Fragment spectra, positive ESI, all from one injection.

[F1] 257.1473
212.2025	999
211.1461	887	C11H19N2O2+ (loss of CH2O2)
143.0818	207	C6H11N2O2+
239.1848	178
145.1227	119	C8H17O2+
183.1469	62
149.0552	51	C4H9N2O4+
239.1415	45	C12H19N2O3+ (loss of H2O)
199.2062	45
239.1239	42
Ion formula probably C12H21N2O4+. This scan alone may not settle the call. Eluted at 15.3 min.

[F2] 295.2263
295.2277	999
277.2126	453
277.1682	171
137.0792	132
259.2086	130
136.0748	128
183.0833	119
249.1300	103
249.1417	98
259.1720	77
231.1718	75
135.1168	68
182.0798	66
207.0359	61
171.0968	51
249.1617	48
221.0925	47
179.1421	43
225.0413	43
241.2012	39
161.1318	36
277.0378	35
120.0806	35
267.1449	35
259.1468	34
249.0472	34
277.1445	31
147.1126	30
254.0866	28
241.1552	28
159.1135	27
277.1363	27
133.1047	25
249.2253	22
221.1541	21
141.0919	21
Ion formula probably C18H31O3+. Eluted at 15.4 min.

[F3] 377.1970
209.1174	999	C12H17O3+ (*C(C)(C)c1ccc(OCC(O)CO)cc1)
135.0794	253	C9H11O+
Likely Bisphenol A bis(2,3-dihydroxypropyl) ether, CC(C)(c1ccc(OCC(O)CO)cc1)c1ccc(OCC(O)CO)cc1 (C21H28O6, [M+H]+). Eluted at 15.4 min.
Candidates for C21H28O6 [M+H]+, with the chance of each: Bisphenol A bis(2,3-dihydroxypropyl) ether, CC(C)(c1ccc(OCC(O)CO)cc1)c1ccc(OCC(O)CO)cc1: 0.78; other: 0.22

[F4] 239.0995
193.0958	999	C10H13N2O2+ (loss of CH2O2)
239.1031	537	precursor
221.0848	83
146.0260	83
221.1217	65
193.0412	45
175.0828	43
Ion formula probably C11H15N2O4+. Eluted at 15.4 min.
Candidates for C11H14N2O4 [M+H]+, with the chance of each: CC(C)C(NC(=O)c1ccc[nH]c1=O)C(=O)O: 0.35; other: 0.65

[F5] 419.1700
330.1093	999
205.0883	537	C12H13O3+
401.1612	419	C22H25O7+ (loss of H2O)
247.1008	329
383.1582	314
217.0815	301
315.0855	207	C17H15O6+
401.2709	205
235.0953	194	C13H15O4+
383.1391	190
167.0722	189	C9H11O3+
373.1575	169
173.0599	154	C11H9O2+
331.1193	150	C18H19O6+ (loss of C4H8O2)
323.1310	122	C20H19O4+ (loss of C2H8O4)
149.0211	119
351.1093	109	C17H19O8+ (loss of C5H8)
371.1488	94	C21H23O6+ (loss of CH4O2)
351.1354	91
401.1742	78
401.2084	78
291.1046	75
343.1181	72	C19H19O6+ (loss of C3H8O2)
203.0745	69
401.2389	58
373.1343	56
207.0689	56
368.1527	56
365.1297	56
341.1699	54
339.1428	54	C17H23O7+ (loss of C5H4O)
319.0808	52	C16H15O7+
291.0816	50
161.0624	49
383.1747	48
145.0601	47
[M+H]+ of C22H26O8; probably syringaresinol, COc1cc(C2OCC3C(c4cc(OC)c(O)c(OC)c4)OCC23)cc(OC)c1O or a near isomer. Likely class: Furanoid lignans. Eluted at 15.4 min.
Candidates for C22H26O8 [M+H]+, with the chance of each: syringaresinol, COc1cc(C2OCC3C(c4cc(OC)c(O)c(OC)c4)OCC23)cc(OC)c1O: 0.26; other: 0.74

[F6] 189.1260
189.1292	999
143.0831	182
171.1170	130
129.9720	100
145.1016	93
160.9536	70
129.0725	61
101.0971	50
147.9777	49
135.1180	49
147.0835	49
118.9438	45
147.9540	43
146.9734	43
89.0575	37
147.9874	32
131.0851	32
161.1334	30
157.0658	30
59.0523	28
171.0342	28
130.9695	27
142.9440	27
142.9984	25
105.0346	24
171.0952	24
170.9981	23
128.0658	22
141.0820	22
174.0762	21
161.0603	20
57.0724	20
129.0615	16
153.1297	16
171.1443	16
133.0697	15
Ion formula probably C13H17O+. This ion alone may not settle the call. Eluted at 15.5 min.

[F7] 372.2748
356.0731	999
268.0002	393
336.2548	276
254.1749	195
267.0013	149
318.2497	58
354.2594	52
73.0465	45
Ion formula probably C20H38NO5+. Much of the strong signal is not assigned to this ion. Eluted at 15.5 min.

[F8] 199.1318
111.1180	999	C8H15+ (loss of C3H4O3)
199.1340	928	precursor
135.1169	717	C10H15+ (loss of CH2O2 + H2O)
153.1264	503	C10H17O+ (loss of CH2O2)
69.0708	315	C5H9+
181.1225	150	C11H17O2+ (loss of H2O)
97.0648	138	C6H9O+
111.0451	112	C6H7O2+ (loss of C5H12O)
163.1153	104
107.0841	90	C8H11+ (loss of C3H8O3)
111.0809	70	C7H11O+ (loss of C4H8O2)
93.0689	66	C7H9+
95.0854	61	C7H11+
55.0548	60	C4H7+
81.0699	56	C6H9+
121.1056	55
171.1428	49
145.1067	45
140.9537	44
67.0574	44
Ion C11H19O3+, likely [M+H]+ of C11H18O3; structure open. Eluted at 15.5 min.

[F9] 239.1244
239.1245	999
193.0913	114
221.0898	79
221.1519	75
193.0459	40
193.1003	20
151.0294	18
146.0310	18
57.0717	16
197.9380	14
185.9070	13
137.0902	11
Ion formula C11H20NaO4+; adduct and structure open. This ion alone may not settle the call. Eluted at 15.5 min.

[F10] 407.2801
353.2508	999	C24H33O2+ (loss of 3 H2O)
307.2474	295	C16H35O5+
371.2624	273	C24H35O3+ (loss of 2 H2O)
389.2691	249	C24H37O4+ (loss of H2O)
335.2348	184	C24H31O+ (loss of H8O4)
325.2549	157	C23H33O+ (loss of CH6O4)
389.2924	108
407.2829	106	precursor
243.1396	92
245.1638	68
271.1838	43
213.1666	41	C16H21+
Tentatively 3-alpha-7-beta-12-keto, CC(CCC(=O)O)C1CCC2C3C(O)CC4CC(O)CCC4(C)C3CC(=O)C12C (C24H38O5, [M+H]+). Likely class: Steroids and steroid derivatives. Eluted at 15.5 min.
Candidates for C24H38O5 [M+H]+, with the chance of each: 3-alpha-7-beta-12-keto, CC(CCC(=O)O)C1CCC2C3C(O)CC4CC(O)CCC4(C)C3CC(=O)C12C: 0.52; 3alpha,12beta-Dihydroxy-11-oxo-5beta-cholan-24-oic Acid, CC(CCC(=O)O)C1CCC2C3CCC4CC(O)CCC4(C)C3C(=O)C(O)C12C: 0.04; 3alpha,9alpha-Dihydroxy-11-oxo-5beta-cholan-24-oic Acid, CC(CCC(=O)O)C1CCC2C3CCC4CC(O)CCC4(C)C3(O)C(=O)CC12C: 0.03; CC(CCC(=O)O)C1CCC2C3C(O)C(=O)C4CC(O)CCC4(C)C3CCC12C: 0.03; other: 0.38

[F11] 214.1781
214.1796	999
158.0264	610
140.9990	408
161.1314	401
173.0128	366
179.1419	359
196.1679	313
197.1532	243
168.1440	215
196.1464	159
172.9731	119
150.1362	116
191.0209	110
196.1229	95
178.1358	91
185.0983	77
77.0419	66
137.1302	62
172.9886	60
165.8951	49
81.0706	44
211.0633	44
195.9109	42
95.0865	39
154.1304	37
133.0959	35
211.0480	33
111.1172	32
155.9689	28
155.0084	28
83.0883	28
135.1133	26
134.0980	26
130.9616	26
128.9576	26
Ion formula probably C12H24NO2+. This scan alone may not settle the call. Eluted at 15.6 min.

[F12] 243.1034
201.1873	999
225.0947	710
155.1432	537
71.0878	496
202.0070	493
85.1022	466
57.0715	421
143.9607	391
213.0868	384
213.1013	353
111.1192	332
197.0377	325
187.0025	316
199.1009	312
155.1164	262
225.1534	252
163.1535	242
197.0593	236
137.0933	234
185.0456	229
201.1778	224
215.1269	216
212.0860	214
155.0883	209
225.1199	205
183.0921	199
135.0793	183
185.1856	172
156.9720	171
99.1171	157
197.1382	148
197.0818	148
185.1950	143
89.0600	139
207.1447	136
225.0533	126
Ion formula probably C14H13N2O2+. The selected precursor is its M+2 isotope peak. Eluted at 15.6 min.

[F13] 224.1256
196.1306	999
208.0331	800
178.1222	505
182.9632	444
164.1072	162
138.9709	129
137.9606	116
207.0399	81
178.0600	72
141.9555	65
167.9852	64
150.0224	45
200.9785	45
Ion formula C12H18NO3+; adduct and structure open. Eluted at 15.6 min.

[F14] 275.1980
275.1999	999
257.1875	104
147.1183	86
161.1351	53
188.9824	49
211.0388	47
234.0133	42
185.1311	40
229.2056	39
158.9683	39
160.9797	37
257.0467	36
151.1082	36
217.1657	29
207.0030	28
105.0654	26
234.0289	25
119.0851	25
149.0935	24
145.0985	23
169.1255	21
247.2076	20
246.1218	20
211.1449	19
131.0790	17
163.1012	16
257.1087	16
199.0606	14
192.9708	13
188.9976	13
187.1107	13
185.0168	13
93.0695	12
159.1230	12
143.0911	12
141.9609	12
Ion formula probably C18H27O2+. This scan alone may not settle the call. Eluted at 15.6 min.

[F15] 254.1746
254.1776	999	precursor
195.1388	309	C12H19O2+ (loss of C2H5NO)
237.1487	171	C14H21O3+ (loss of NH3)
236.1620	136
208.1483	110
180.1029	102	C10H14NO2+ (loss of C4H10O)
165.9035	64
236.1373	54
177.1296	48	C12H17O+ (loss of C2H7NO2)
198.1153	48
236.1817	45
219.1335	44
167.1405	43
236.0959	43
213.0406	41
208.9120	41
151.1448	40
219.1475	36
137.0927	30
195.9148	26
213.2229	25
235.9452	25
166.1022	21
139.0050	19
212.1334	18
109.1043	17
193.1685	17
139.0724	16
163.0713	15
141.0549	14	C7H9O3+
125.0946	13	C8H13O+
Ion formula probably C14H24NO3+. Eluted at 15.6 min.

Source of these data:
Organism: Aspergillus sydowii
Acquired on: TripleTOF 5600
Treatment: 5.13 M NaCl
Strain: EXF-12860
Material: culture supernatant
Time: 4 days
Method: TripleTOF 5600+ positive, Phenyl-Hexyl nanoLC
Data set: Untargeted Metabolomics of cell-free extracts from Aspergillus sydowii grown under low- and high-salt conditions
